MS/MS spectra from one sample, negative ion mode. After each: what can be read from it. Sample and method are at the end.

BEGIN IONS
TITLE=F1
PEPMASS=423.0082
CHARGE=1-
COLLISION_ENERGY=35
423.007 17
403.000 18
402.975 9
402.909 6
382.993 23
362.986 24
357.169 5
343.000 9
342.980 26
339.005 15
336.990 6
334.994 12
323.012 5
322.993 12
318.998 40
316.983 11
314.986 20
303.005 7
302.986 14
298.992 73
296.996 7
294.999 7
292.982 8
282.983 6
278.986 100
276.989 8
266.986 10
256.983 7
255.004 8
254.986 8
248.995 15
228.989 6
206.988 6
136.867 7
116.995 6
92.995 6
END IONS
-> Losses from the precursor: HF to 403.000, C2H4O2 to 362.986. Eluted at 551 s.

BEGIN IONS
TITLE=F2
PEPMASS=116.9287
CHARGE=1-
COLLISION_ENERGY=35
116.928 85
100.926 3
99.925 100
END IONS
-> Likely inorganic or metal-containing ion. A better scan would help confirm this. Confidence 0.78. Eluted at 556 s.

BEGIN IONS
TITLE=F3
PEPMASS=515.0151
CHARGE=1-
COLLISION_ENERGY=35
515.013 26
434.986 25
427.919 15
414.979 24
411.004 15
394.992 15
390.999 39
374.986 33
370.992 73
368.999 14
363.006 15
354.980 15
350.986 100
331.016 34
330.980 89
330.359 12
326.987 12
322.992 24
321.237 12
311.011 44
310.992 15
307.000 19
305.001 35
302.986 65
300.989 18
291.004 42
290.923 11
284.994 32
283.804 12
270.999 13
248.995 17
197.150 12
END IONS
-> Likely metal adduct ion. Confidence 0.76. Eluted at 556 s.

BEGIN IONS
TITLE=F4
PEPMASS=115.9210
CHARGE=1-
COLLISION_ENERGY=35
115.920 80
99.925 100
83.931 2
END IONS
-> Likely inorganic or metal-containing ion. Confidence 0.80. Eluted at 553 s.

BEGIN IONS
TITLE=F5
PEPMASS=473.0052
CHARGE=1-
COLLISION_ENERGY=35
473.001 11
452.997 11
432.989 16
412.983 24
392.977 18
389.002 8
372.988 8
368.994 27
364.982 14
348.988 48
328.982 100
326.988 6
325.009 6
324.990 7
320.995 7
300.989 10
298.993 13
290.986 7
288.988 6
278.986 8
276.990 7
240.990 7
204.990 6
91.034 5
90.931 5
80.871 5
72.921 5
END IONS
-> Likely metal adduct ion. Confidence 0.57. Eluted at 551 s.

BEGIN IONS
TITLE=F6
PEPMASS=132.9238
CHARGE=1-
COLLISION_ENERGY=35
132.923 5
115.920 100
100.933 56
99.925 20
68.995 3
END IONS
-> Likely inorganic or metal-containing ion. Confidence 0.80. Eluted at 553 s.

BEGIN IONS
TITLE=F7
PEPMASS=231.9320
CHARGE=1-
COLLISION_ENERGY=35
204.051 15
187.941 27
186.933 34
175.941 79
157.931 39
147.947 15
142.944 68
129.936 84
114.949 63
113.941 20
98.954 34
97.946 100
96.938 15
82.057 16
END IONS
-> Likely inorganic or metal-containing ion. Confidence 0.80. Eluted at 550 s.

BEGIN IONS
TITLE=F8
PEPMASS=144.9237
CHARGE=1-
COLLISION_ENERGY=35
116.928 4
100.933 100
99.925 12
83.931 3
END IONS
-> Likely inorganic or metal-containing ion. Confidence 0.80. Eluted at 555 s.

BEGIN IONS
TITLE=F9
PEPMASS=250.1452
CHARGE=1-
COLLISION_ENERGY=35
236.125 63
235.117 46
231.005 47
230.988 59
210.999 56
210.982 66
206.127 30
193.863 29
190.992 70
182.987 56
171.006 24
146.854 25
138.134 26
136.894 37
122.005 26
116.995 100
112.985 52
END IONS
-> Best ion formula, uncertain: C14H20NO3-. A better scan would help confirm this. Much of the strong signal is not assigned to this ion. Eluted at 554 s.

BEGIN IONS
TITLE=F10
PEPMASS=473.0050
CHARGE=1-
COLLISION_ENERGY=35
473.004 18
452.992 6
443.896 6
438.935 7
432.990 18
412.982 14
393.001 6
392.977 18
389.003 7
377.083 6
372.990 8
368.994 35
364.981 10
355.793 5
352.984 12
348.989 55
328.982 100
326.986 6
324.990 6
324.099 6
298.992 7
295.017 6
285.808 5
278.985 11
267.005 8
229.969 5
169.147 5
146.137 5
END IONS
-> Likely metal adduct ion. Confidence 0.57. Eluted at 556 s.

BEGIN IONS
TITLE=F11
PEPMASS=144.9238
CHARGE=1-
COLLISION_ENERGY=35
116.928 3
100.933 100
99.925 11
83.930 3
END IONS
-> Likely inorganic or metal-containing ion. Confidence 0.80. Eluted at 552 s.

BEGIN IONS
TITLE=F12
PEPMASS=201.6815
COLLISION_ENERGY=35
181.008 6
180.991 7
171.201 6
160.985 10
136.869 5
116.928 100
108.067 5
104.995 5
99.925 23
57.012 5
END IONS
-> Likely inorganic or metal-containing ion. Confidence 0.80. The spectrum may be mixed. Eluted at 554 s.

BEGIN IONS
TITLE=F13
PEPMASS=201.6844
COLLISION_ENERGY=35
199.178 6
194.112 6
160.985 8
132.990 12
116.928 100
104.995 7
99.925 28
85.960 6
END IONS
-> Likely inorganic or metal-containing ion. Confidence 0.80. The spectrum may be mixed. Eluted at 555 s.

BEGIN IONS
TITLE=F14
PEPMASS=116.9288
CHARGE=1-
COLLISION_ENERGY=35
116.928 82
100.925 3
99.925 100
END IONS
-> Likely inorganic or metal-containing ion. A better scan would help confirm this. Confidence 0.78. Eluted at 552 s.

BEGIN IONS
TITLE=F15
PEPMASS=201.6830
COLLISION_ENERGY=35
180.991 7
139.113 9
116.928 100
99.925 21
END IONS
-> Likely inorganic or metal-containing ion. A better scan would help confirm this. Confidence 0.76. The spectrum may be mixed. Eluted at 550 s.

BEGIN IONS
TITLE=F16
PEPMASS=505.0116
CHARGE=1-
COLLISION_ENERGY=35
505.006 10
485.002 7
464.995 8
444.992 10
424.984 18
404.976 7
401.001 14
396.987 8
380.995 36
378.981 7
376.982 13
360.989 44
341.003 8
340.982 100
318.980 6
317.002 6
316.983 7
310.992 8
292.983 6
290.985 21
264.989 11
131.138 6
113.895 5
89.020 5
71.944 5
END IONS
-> Likely inorganic or metal-containing ion. Confidence 0.80. Eluted at 552 s.

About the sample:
Organism: Homo sapiens
Acquired on: Thermo Orbitrap Fusion Lumos Tribrid
Clinical group: leukemia
Method: reversed-phase negative mode
Material: pre-infusion CD19 CAR-T cells
Sample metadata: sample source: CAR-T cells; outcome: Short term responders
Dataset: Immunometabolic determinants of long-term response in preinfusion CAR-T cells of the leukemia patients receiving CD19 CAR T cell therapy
